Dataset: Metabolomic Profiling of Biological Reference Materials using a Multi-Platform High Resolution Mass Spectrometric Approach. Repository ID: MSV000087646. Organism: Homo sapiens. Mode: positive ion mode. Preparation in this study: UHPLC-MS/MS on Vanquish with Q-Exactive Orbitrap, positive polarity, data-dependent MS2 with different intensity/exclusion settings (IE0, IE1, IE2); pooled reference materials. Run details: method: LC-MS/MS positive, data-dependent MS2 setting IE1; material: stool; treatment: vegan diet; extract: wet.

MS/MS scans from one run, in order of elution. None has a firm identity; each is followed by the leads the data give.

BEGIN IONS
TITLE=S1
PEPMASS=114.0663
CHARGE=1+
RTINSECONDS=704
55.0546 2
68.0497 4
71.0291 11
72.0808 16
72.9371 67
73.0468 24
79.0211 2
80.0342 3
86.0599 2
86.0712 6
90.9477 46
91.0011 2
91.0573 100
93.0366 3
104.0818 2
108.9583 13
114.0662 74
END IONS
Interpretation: Ion formula probably C4H8N3O+. The call may need more than this one scan. Much of the strong signal is not assigned to this ion.

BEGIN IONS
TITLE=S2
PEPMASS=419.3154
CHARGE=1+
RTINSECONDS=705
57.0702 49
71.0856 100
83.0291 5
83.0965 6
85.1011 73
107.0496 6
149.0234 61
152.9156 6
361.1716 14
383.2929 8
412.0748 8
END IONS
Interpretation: Ion C26H43O4+, likely [M+H]+ of C26H42O4; structure open. Class: Benzene and substituted derivatives.
Peak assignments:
  57.0702: C4H9+
  71.0856: C5H11+
  85.1011: C6H13+
  107.0496: C7H7O+
  149.0234: C8H5O3+
  383.2929: C26H39O2+ (2 H2O lost)
Candidates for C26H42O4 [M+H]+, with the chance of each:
  Diisononyl phthalate, CC(C)CCCCCCOC(=O)c1ccccc1C(=O)OCCCCCCC(C)C 0.30
  Bis(3,5,5-trimethylhexyl) phthalate, CC(CCOC(=O)c1ccccc1C(=O)OCCC(C)CC(C)(C)C)CC(C)(C)C 0.05
  bis(2,4-dimethylheptyl) benzene-1,2-dicarboxylate, CCCC(C)CC(C)COC(=O)c1ccccc1C(=O)OCC(C)CC(C)CCC 0.03
  other 0.62

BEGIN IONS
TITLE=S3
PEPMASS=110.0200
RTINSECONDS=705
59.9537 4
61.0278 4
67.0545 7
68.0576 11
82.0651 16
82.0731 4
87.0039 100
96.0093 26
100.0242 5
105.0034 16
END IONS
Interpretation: Reads as magnesium adduct ion (MgC2H4N3O+). This scan alone may not settle the call.

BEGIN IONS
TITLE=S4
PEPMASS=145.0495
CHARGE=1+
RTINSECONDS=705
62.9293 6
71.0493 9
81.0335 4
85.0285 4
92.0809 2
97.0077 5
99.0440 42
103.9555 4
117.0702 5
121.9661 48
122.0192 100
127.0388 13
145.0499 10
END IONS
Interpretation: The ion is C6H9O4+. May be an in-source fragment. Much of the strong signal is not assigned to this ion.

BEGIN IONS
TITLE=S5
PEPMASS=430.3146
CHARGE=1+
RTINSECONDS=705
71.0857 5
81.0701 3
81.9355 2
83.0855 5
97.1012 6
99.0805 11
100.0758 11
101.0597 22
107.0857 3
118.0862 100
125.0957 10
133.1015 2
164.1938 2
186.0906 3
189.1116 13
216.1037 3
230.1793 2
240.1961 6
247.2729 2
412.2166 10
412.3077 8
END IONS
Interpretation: Ranked ion formulas (unconfirmed): C23H44NO6+ (score 0.82, explains 79%). The first would be C23H43NO6 as [M+H]+. Assuming C23H44NO6+: fragment formulas: 240.1961 C14H26NO2+, 189.1116 C9H17O4+, 125.0957 C8H13O+, 118.0862 C5H12NO2+, 101.0597 C5H9O2+, 100.0758 C5H10NO+, 99.0805 C6H11O+, 97.1012 C7H13+, 83.0855 C6H11+, 71.0857 C5H11+. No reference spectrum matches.

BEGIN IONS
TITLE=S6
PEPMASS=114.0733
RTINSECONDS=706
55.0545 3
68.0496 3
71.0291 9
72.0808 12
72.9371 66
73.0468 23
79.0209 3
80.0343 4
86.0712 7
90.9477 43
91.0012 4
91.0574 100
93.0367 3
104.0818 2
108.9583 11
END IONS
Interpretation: Formula: undetermined. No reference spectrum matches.

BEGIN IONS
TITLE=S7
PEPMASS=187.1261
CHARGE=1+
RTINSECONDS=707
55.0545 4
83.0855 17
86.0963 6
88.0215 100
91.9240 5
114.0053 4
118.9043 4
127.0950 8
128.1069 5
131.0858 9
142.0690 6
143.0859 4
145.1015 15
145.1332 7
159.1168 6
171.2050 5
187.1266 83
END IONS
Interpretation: [M+H]+ of C9H18N2S; best candidate, uncertain: 3-cyclohexyl-1,1-dimethylthiourea, CN(C)C(=S)NC1CCCCC1.
Peak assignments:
  55.0545: C4H7+
  83.0855: C6H11+
  86.0963: C5H12N+
  88.0215: C3H6NS+ (C6H13N lost)
  142.0690: C7H12NS+ (C2H7N lost)
  187.1266: C9H19N2S+ (precursor)
Candidates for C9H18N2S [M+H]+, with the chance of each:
  3-cyclohexyl-1,1-dimethylthiourea, CN(C)C(=S)NC1CCCCC1 0.53
  other 0.47

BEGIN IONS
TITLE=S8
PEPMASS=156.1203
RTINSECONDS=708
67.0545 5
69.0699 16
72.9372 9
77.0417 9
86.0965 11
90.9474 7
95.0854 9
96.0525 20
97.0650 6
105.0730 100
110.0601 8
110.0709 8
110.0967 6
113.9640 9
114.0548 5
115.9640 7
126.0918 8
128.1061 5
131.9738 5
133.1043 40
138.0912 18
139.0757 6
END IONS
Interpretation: Formula: undetermined. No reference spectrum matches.

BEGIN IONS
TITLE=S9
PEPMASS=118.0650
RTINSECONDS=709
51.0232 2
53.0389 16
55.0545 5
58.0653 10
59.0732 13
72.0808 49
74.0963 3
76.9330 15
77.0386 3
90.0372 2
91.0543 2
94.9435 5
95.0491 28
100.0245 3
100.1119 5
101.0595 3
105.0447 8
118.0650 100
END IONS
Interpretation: The ion is C8H8N+.

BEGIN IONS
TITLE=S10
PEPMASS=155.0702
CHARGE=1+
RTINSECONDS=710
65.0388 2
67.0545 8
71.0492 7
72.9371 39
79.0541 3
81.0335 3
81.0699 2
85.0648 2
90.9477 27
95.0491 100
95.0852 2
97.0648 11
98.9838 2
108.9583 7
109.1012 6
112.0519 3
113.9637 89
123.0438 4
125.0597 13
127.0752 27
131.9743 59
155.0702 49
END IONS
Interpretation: The ion is C8H11O3+. Much of the strong signal is not assigned to this ion.

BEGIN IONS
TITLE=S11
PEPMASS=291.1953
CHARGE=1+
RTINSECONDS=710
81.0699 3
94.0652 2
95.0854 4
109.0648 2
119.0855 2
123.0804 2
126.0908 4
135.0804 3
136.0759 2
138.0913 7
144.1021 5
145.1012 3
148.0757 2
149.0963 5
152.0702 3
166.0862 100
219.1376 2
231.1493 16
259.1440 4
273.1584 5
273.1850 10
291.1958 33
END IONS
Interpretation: Ion formula probably C18H27O3+. This scan alone may not settle the call. Much of the strong signal is not assigned to this ion.

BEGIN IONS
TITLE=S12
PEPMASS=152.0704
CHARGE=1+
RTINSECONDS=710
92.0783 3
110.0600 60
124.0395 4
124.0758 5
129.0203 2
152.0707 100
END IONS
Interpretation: Likely Acetaminophen, CC(=O)Nc1ccc(O)cc1 (C8H9NO2, [M+H]+).
Peak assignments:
  110.0600: C6H8NO+ (C2H2O lost)
  124.0395: C6H6NO2+ (C2H4 lost)
  124.0758: C7H10NO+ (CO lost)
  152.0707: C8H10NO2+ (precursor)
Candidates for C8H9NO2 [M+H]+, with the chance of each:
  Acetaminophen, CC(=O)Nc1ccc(O)cc1 0.73
  other 0.27

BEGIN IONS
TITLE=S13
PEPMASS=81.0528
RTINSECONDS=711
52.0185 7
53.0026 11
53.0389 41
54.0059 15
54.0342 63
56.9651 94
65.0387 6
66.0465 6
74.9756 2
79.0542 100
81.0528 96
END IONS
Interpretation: Formula: undetermined. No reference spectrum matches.

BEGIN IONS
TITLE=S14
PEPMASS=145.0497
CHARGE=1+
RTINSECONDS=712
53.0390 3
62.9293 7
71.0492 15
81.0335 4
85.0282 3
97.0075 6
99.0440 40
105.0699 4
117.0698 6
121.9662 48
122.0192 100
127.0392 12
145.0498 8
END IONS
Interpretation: The ion is C6H9O4+. May be an in-source fragment. Much of the strong signal is not assigned to this ion.

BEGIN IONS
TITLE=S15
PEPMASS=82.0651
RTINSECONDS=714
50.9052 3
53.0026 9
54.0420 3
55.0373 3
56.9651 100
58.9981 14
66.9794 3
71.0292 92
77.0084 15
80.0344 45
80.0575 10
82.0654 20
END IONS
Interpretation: The ion is C5H8N+. This ion alone may not settle the call. Much of the strong signal is not assigned to this ion.

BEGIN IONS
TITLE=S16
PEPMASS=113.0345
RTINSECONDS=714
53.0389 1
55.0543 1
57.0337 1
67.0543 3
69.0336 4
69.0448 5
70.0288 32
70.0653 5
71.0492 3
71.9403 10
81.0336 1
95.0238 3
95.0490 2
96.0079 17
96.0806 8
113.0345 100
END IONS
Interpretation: [M+H]+ of C4H4N2O2; best candidate, uncertain: Uracil, O=c1cc[nH]c(=O)[nH]1.
Peak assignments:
  69.0448: C3H5N2+ (CO2 lost)
  70.0288: C3H4NO+ (HNCO lost)
  95.0238: C4H3N2O+ (H2O lost)
  96.0079: C4H2NO2+ (NH3 lost)
  113.0345: C4H5N2O2+ (precursor)
Candidates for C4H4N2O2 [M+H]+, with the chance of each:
  Uracil, O=c1cc[nH]c(=O)[nH]1 0.63
  other 0.37

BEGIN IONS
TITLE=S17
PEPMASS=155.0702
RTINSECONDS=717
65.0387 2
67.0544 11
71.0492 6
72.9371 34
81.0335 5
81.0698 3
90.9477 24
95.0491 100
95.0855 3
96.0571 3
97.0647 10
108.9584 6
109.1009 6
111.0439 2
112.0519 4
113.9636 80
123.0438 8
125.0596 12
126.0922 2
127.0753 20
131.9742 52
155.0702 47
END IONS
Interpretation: The ion is C8H11O3+.

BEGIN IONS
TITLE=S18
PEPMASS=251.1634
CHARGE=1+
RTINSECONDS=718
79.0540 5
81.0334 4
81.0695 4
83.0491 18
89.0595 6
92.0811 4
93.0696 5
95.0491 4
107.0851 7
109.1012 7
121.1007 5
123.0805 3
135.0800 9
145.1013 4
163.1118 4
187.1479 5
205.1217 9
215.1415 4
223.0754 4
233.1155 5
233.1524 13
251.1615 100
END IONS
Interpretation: Precursor loses H2O to 233.1524, 2 H2O to 215.1415, C2H6O to 205.1217, CH2O2 + H2O to 187.1479. Small ions: 163.1118 C11H15O+, 145.1013 C11H13+, 135.0800 C9H11O+, 123.0805 C8H11O+, 121.1007 C9H13+, 109.1012 C8H13+, 107.0851 C8H11+, 95.0491 C6H7O+, 93.0696 C7H9+, 89.0595 C4H9O2+, 83.0491 C5H7O+, 81.0695 C6H9+, 81.0334 C5H5O+, 79.0540 C6H7+. Often a marker: 89.0595 (polyethylene glycol unit); isomers are possible. Formula: undetermined. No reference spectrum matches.

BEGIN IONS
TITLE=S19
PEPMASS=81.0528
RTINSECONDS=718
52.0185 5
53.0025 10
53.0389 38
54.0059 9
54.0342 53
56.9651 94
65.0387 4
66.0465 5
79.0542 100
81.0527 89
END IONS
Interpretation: Formula: undetermined. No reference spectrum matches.

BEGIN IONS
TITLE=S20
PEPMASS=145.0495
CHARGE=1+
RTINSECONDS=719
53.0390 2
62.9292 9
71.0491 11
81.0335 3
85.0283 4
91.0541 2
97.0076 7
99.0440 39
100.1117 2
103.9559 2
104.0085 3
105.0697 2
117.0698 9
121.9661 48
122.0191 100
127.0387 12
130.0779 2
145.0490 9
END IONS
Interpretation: The ion is C6H9O4+. May be an in-source fragment. Much of the strong signal is not assigned to this ion.

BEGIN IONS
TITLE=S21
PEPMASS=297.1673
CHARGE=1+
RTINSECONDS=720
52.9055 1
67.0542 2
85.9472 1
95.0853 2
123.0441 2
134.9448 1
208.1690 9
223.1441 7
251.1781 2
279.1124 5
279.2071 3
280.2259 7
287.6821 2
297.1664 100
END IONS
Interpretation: Small ions: 95.0853 C7H11+, 67.0542 C5H7+. Formula: undetermined. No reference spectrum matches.

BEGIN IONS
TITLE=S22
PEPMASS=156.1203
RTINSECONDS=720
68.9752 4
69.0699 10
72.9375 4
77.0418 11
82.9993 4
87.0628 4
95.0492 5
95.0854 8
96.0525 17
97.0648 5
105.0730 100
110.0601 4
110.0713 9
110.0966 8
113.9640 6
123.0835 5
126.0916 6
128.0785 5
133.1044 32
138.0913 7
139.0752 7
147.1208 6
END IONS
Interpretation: Formula: undetermined. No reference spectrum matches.
